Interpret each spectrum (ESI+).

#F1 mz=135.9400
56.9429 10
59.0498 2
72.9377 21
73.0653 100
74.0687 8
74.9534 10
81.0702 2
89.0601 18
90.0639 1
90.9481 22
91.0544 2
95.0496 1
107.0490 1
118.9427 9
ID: Unknown. Retention time: 6.0 min.

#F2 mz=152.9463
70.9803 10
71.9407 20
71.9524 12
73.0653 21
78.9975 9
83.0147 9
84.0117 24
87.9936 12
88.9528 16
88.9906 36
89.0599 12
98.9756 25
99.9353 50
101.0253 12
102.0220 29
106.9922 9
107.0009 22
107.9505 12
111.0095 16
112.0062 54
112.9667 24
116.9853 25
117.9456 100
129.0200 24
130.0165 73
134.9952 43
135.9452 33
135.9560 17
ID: Unknown. Retention time: 1.2 min.

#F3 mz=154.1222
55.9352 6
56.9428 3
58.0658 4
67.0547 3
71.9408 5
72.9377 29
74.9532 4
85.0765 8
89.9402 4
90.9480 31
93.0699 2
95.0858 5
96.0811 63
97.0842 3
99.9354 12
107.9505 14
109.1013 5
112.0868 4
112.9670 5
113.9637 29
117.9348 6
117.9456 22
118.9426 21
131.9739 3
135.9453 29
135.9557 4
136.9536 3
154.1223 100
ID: Ion formula C9H16NO+; adduct and structure open. Much of the strong signal is not assigned to this ion. Retention time: 1.3 min.

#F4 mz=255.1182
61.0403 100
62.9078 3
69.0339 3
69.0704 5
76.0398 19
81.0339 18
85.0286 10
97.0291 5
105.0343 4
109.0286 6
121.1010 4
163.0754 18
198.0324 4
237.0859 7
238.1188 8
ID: Tentative composition C8H19N2O7+. This ion alone may not settle the call. Retention time: 1.6 min.
Peaks: 69.0704 = C5H9+; 76.0398 = C2H6NO2+; 81.0339 = C5H5O+; 85.0286 = C4H5O2+; 97.0291 = C5H5O2+; 109.0286 = C6H5O2+

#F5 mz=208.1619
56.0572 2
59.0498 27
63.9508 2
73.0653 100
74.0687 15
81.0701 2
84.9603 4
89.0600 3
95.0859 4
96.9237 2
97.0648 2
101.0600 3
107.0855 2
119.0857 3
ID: Likely formula C10H22O4 ([M+H]+, ion C10H23O4+). What was isolated is the M+1 isotope of that ion. Retention time: 6.8 min.

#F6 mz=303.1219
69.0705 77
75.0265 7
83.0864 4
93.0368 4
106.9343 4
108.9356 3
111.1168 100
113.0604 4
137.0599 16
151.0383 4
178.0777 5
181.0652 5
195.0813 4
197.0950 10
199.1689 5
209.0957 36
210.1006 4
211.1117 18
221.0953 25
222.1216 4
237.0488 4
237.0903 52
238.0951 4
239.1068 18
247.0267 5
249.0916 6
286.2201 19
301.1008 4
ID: Tentative composition C17H19O5+. Retention time: 7.5 min.
Peaks: 69.0705 = C5H9+; 137.0599 = C8H9O2+; 181.0652 = C13H9O+; 195.0813 = C14H11O+; 197.0950 = C14H13O+; 209.0957 = C15H13O+; 211.1117 = C15H15O+; 221.0953 = C16H13O+; 237.0903 = C16H13O2+; 239.1068 = C16H15O2+; 249.0916 = C17H13O2+

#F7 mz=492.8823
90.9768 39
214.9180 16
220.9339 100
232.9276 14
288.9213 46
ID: Likely inorganic or metal-containing ion. Retention time: 1.3 min.

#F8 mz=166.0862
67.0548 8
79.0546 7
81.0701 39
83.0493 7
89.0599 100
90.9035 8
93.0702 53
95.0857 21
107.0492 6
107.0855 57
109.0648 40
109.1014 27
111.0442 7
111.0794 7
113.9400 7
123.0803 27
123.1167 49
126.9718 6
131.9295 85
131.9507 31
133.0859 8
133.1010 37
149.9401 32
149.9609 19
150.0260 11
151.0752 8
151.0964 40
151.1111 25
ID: Ion formula C9H12NO2+; adduct and structure open. Much of the strong signal is not assigned to this ion. Retention time: 2.5 min.

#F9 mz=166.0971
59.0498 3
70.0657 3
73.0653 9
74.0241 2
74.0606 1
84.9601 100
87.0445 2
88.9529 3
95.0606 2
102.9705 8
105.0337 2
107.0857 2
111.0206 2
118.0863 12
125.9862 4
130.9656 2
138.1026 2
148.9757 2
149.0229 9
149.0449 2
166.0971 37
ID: Ion formula C8H12N3O+; adduct and structure open. This ion alone may not settle the call. Much of the strong signal is not assigned to this ion. Retention time: 1.4 min.

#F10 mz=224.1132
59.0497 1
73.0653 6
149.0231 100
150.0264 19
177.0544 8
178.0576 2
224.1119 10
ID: Tentative composition C9H14N5O2+. This ion alone may not settle the call. Retention time: 1.3 min.

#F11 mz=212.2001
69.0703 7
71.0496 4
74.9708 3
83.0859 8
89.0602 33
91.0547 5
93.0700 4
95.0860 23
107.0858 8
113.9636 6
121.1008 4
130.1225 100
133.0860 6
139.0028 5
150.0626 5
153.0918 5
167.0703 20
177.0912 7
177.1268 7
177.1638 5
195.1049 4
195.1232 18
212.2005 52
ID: Likely formula C13H25NO ([M+H]+, ion C13H26NO+). Retention time: 7.4 min.
Candidates for C13H25NO [M+H]+, with the chance of each: N-cyclohexylheptanamide, CCCCCCC(=O)NC1CCCCC1, p=0.13; not listed, p=0.87
Peaks: 69.0703 = C5H9+; 71.0496 = C4H7O+; 83.0859 = C6H11+; 91.0547 = C7H7+; 95.0860 = C7H11+; 107.0858 = C8H11+; 130.1225 = C7H16NO+; 177.1638 = C13H21+; 212.2005 = C13H26NO+ (precursor)

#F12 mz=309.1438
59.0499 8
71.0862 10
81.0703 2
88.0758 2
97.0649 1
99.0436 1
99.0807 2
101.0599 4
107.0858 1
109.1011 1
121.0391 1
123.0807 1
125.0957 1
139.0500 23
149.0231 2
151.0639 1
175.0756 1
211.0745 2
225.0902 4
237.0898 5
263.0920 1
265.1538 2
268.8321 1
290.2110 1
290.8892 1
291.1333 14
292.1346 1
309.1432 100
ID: Likely formula C15H20N2O5 ([M+H]+, ion C15H21N2O5+). A better scan would help confirm this. Retention time: 7.7 min.
Peaks: 59.0499 = C3H7O+; 71.0862 = C5H11+; 81.0703 = C6H9+; 88.0758 = C4H10NO+; 97.0649 = C6H9O+; 99.0436 = C5H7O2+; 99.0807 = C6H11O+; 101.0599 = C5H9O2+; 107.0858 = C8H11+; 109.1011 = C8H13+; 121.0391 = C6H5N2O+; 123.0807 = C8H11O+; 125.0957 = C8H13O+; 139.0500 = C6H7N2O2+; 149.0231 = C8H5O3+; 175.0756 = C11H11O2+; 211.0745 = C14H11O2+; 263.0920 = C14H15O5+; 265.1538 = C14H21N2O3+; 291.1333 = C15H19N2O4+; 309.1432 = C15H21N2O5+ (precursor)

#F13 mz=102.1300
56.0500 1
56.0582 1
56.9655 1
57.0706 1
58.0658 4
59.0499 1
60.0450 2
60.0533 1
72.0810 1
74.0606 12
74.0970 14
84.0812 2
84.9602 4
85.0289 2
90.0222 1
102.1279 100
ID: Likely formula C6H15N ([M+H]+, ion C6H16N+). Retention time: 4.5 min.

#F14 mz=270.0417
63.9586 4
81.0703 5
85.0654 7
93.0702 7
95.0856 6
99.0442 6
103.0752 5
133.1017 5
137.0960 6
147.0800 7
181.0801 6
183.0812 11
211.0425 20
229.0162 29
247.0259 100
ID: By mass alone: 99.0442 C5H7O2+, 95.0856 C7H11+, 93.0702 C7H9+, 85.0654 C5H9O+, 81.0703 C6H9+. Retention time: 7.7 min.

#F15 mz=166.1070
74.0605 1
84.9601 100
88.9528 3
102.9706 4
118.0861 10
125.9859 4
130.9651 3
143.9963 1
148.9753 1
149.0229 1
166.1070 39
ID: Tentative composition C6H16NO4+. This spectrum alone may not be enough to confirm it. Much of the strong signal is not assigned to this ion. Retention time: 1.2 min.

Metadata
The study covers: Bacteria, Fungi
Acquired on: Q Exactive Plus
Study design: Building material coupons (OSB, MDF, gypsum, mold-resistant gypsum) were naturally inoculated at three locations, then wetted or kept dry at high humidity and swabbed over 30 days. Metabolomics, amplicon sequencing and qPCR were used to follow microbial and metabolic succession.
Setting: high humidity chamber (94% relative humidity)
Material: building material coupon swab
Dataset: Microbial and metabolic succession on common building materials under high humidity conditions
Tags: metabolomics, built environment
